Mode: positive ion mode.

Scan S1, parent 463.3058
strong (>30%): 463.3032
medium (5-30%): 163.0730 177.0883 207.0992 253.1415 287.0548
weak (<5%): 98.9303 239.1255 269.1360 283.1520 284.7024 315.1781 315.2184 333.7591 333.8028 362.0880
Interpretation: Ion C25H44NaO6+, likely [M+Na]+ of C25H44O6; structure open. Another ion of the same compound would help confirm this. It comes off at 438 s.
Peaks: 463.3032 precursor | 315.1781 C14H28NaO6+ (C11H16 lost) | 283.1520 C13H24NaO5+ (C12H20O lost) | 269.1360 C12H22NaO5+ (C13H22O lost) | 253.1415 C12H22NaO4+ | 239.1255 C11H20NaO4+ | 207.0992 C10H16NaO3+ | 177.0883 C9H14NaO2+ | 163.0730 C8H12NaO2+

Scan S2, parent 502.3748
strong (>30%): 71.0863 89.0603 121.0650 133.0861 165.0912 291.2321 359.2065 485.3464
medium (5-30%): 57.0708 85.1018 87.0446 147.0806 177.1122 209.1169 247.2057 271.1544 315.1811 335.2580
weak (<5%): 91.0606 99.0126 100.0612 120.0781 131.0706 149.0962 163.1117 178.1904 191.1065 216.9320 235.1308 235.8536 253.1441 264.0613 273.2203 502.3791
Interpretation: [M+NH4]+ of C27H48O7; a weak lead is CCCCCCCCCc1ccc(OCCOCCOCCOCCOCCOCCO)cc1 or something close to it. It comes off at 438 s.
Structure candidates for C27H48O7 [M+NH4]+, most likely first: 21% CCCCCCC(C)(C)c1ccc(OCCOCCOCCOCCOCCOCCO)cc1 | 14% CCCCCCCCCc1ccc(OCCOCCOCCOCCOCCOCCO)cc1 | 65% other
Peaks: 502.3791 precursor | 485.3464 C27H49O7+ (NH3 lost) | 359.2065 C18H31O7+ (C9H21N lost) | 315.1811 C16H27O6+ (C11H25NO lost) | 271.1544 C14H23O5+ | 247.2057 C17H27O+ | 209.1169 C12H17O3+ | 165.0912 C10H13O2+ | 149.0962 C10H13O+ | 147.0806 C10H11O+ | 121.0650 C8H9O+ | 87.0446 C4H7O2+ | 85.1018 C6H13+ | 71.0863 C5H11+ | 57.0708 C4H9+

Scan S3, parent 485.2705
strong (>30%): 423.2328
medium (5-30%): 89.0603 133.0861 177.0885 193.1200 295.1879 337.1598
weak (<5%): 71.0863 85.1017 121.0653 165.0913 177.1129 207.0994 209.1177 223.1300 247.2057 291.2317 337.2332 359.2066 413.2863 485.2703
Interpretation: Low-mass fragments fit 133.0861 C6H13O3+, 89.0603 C4H9O2+. No formula scored well. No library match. It comes off at 439 s.

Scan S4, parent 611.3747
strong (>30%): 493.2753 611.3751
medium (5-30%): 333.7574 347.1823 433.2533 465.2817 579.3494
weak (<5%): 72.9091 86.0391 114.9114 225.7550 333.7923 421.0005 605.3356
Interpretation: Mass differences fit CH4O to 579.3494. Candidate ion formulas, none certain: C28H55N2O12+ (score 0.12, explains 61%). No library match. It comes off at 439 s.

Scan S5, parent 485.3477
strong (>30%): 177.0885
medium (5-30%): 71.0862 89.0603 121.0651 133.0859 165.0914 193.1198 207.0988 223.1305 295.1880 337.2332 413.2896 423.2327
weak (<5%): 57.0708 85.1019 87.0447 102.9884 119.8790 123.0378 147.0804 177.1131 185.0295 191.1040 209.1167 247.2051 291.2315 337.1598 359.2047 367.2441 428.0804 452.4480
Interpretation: Tentative composition C27H49O7+. A better scan would help confirm this. Much of the strong signal is not assigned to this ion. It comes off at 441 s.

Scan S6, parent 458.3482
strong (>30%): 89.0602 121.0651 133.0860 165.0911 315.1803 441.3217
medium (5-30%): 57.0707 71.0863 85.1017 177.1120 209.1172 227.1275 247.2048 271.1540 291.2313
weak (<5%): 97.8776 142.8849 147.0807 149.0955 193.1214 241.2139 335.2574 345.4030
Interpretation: [M+NH4]+ of C25H44O6; a weak lead is CCCCCCCCCc1ccc(OCCOCCOCCOCCOCCO)cc1 or something close to it. It comes off at 442 s.
Structure candidates for C25H44O6 [M+NH4]+, most likely first: 28% CCCCCCC(C)(C)c1ccc(OCCOCCOCCOCCOCCO)cc1 | 14% CCCCCCCCCc1ccc(OCCOCCOCCOCCOCCO)cc1 | 58% other
Peaks: 441.3217 C25H45O6+ (NH3 lost) | 315.1803 C16H27O6+ (C9H21N lost) | 271.1540 C14H23O5+ (C11H25NO lost) | 247.2048 C17H27O+ | 227.1275 C12H19O4+ | 209.1172 C12H17O3+ | 165.0911 C10H13O2+ | 147.0807 C10H11O+ | 121.0651 C8H9O+ | 85.1017 C6H13+ | 71.0863 C5H11+ | 57.0707 C4H9+

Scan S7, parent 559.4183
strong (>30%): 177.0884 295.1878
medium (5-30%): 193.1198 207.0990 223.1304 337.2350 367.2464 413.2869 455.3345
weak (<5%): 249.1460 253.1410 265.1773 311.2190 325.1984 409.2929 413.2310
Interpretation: Tentative composition C27H55N6O6+. It comes off at 445 s.
Structure candidates for C27H54N6O6 [M+H]+, most likely first: 45% CC(C)OCN(COC(C)C)c1nc(N(COC(C)C)COC(C)C)nc(N(COC(C)C)COC(C)C)n1 | 55% other
Peaks: 455.3345 C22H43N6O4+ (C5H12O2 lost) | 413.2869 C19H37N6O4+ (C8H18O2 lost) | 337.2350 C15H33N2O6+ | 223.1304 C9H15N6O+ | 207.0990 C8H11N6O+ | 193.1198 C8H13N6+ | 177.0884 C7H9N6+

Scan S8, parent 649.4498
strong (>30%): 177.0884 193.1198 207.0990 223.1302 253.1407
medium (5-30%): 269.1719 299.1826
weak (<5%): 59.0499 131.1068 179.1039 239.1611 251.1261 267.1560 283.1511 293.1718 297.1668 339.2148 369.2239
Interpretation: Candidate ion formulas, none certain: C32H66NaO11+ (score 0.14, explains 97%). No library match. It comes off at 450 s.

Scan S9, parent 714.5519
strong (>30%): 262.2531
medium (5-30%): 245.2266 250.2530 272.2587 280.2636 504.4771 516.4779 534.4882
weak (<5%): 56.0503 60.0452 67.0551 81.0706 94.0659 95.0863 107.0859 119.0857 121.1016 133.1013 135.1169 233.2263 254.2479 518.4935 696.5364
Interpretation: A weak lead: HexCer 34:2;O3, C40H75NO9, [M+H]+. It comes off at 451 s.
Peaks: 534.4882 C34H64NO3+ (C6H12O6 lost) | 518.4935 C34H64NO2+ (C6H12O7 lost) | 516.4779 C34H62NO2+ (C6H14O7 lost) | 504.4771 C33H62NO2+ | 280.2636 C18H34NO+ | 272.2587 C16H34NO2+ | 262.2531 C18H32N+ | 250.2530 C17H32N+ | 245.2266 C18H29+

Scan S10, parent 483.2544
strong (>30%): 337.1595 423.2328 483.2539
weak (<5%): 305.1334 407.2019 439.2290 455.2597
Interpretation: Mass differences fit C2H4O2 to 423.2328. Candidate ion formulas, none certain: C20H39N2O11+ (score 0.36, explains 100%); C32H35O4+ (score 0.20, explains 100%). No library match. It comes off at 458 s.

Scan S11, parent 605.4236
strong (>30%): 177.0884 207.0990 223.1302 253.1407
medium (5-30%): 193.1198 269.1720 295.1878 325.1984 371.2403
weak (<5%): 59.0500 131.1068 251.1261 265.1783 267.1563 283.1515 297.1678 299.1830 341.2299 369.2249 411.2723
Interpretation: [M+Na]+ of C30H62O10; probably Polidocanol, CCCCCCCCCCCCOCCOCCOCCOCCOCCOCCOCCOCCOCCO or a near isomer. Another ion of the same compound would help confirm this. It comes off at 462 s.
Peaks: 371.2403 C18H36NaO6+ | 299.1830 C14H28NaO5+ | 269.1720 C13H26NaO4+

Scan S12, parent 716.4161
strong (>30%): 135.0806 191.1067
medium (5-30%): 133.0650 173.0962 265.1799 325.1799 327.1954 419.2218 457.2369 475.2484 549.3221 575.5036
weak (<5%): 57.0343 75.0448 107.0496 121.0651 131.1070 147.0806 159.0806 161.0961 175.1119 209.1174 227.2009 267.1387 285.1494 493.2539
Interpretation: [M+NH4]+ of C43H54O8; a weak lead is CCCCOCC(O)COc1ccc(C(C)(C)c2ccc(OCC(O)COc3ccc(C(C)(C)c4ccc(OCC5CO5)cc4)cc3)cc2)cc1 or something close to it. It comes off at 463 s.
Structure candidates for C43H54O8 [M+NH4]+, most likely first: 37% CCCCOCC(O)COc1ccc(C(C)(C)c2ccc(OCC(O)COc3ccc(C(C)(C)c4ccc(OCC5CO5)cc4)cc3)cc2)cc1 | 15% CC(C)COCC(O)COc1ccc(C(C)(C)c2ccc(OCC(O)COc3ccc(C(C)(C)c4ccc(OCC5CO5)cc4)cc3)cc2)cc1 | 48% other
Peaks: 549.3221 C34H45O6+ (C9H13NO2 lost) | 475.2484 C30H35O5+ | 457.2369 C30H33O4+ | 419.2218 C27H31O4+ | 327.1954 C21H27O3+ | 325.1799 C21H25O3+ | 265.1799 C16H25O3+ | 191.1067 C12H15O2+ | 173.0962 C12H13O+ | 135.0806 C9H11O+ | 133.0650 C9H9O+

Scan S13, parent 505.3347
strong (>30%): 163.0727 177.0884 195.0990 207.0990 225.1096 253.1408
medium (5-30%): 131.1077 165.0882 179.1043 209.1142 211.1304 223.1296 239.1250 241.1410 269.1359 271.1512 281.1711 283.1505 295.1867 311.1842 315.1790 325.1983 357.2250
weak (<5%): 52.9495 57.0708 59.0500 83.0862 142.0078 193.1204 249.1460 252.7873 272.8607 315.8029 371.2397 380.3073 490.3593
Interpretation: Tentative composition C22H45N6O7+. It comes off at 463 s.
Peaks: 357.2250 C15H29N6O4+ (C7H16O3 lost) | 325.1983 C13H29N2O7+ (C9H16N4 lost) | 295.1867 C12H27N2O6+ | 283.1505 C10H23N2O7+ | 281.1711 C11H25N2O6+ | 241.1410 C9H17N6O2+ | 225.1096 C8H13N6O2+ | 211.1304 C8H15N6O+ | 207.0990 C8H11N6O+ | 195.0990 C7H11N6O+ | 179.1043 C7H11N6+ | 177.0884 C7H9N6+ | 165.0882 C6H9N6+ | 163.0727 C6H7N6+ | 131.1077 C7H15O2+ | 59.0500 C3H7O+

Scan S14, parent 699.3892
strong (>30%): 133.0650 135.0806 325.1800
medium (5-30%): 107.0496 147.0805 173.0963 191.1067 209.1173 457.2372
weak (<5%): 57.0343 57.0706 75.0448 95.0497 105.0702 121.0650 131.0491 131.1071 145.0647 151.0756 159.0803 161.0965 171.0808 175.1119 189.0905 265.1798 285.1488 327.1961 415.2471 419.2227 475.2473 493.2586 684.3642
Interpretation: [M+H]+ of C43H54O8; a weak lead is CCCCOCC(O)COc1ccc(C(C)(C)c2ccc(OCC(O)COc3ccc(C(C)(C)c4ccc(OCC5CO5)cc4)cc3)cc2)cc1 or something close to it. It comes off at 463 s.
Structure candidates for C43H54O8 [M+H]+, most likely first: 40% CCCCOCC(O)COc1ccc(C(C)(C)c2ccc(OCC(O)COc3ccc(C(C)(C)c4ccc(OCC5CO5)cc4)cc3)cc2)cc1 | 12% CC(C)COCC(O)COc1ccc(C(C)(C)c2ccc(OCC(O)COc3ccc(C(C)(C)c4ccc(OCC5CO5)cc4)cc3)cc2)cc1 | 48% other
Peaks: 457.2372 C30H33O4+ | 327.1961 C21H27O3+ | 325.1800 C21H25O3+ | 209.1173 C12H17O3+ | 191.1067 C12H15O2+ | 175.1119 C12H15O+ | 173.0963 C12H13O+ | 151.0756 C9H11O2+ | 147.0805 C10H11O+ | 135.0806 C9H11O+ | 133.0650 C9H9O+ | 107.0496 C7H7O+ | 105.0702 C8H9+

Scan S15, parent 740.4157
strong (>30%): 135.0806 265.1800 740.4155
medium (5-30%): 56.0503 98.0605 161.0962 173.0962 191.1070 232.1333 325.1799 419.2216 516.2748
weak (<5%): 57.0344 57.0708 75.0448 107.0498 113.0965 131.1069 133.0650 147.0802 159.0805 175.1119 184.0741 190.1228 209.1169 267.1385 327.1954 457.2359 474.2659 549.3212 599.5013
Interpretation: Tentative composition C45H58NO8+. It comes off at 464 s.
Peaks: 740.4155 precursor | 516.2748 C32H38NO5+ | 419.2216 C27H31O4+ | 325.1799 C21H25O3+ | 265.1800 C16H25O3+ | 232.1333 C14H18NO2+ | 191.1070 C12H15O2+ | 173.0962 C12H13O+ | 161.0962 C11H13O+ | 147.0802 C10H11O+ | 135.0806 C9H11O+ | 131.1069 C7H15O2+ | 98.0605 C5H8NO+ | 56.0503 C3H6N+

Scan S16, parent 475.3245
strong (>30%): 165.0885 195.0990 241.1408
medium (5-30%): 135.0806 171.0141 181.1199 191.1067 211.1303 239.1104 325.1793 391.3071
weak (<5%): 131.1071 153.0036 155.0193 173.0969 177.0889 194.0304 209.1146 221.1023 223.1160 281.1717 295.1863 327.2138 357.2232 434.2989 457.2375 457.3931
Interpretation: Low-mass fragments fit 135.0806 C9H11O+. Candidate ion formulas, none certain: C23H48NaO8+ (score 0.14, explains 86%). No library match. It comes off at 464 s.

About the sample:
Source: Jeffersonia diphylla
Acquired on: Orbitrap Fusion
Study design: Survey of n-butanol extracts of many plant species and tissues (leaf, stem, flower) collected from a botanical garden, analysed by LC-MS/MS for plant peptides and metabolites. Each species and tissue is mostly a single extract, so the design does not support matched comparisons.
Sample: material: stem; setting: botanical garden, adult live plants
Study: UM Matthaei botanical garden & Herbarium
Tags: Plant peptides
MassIVE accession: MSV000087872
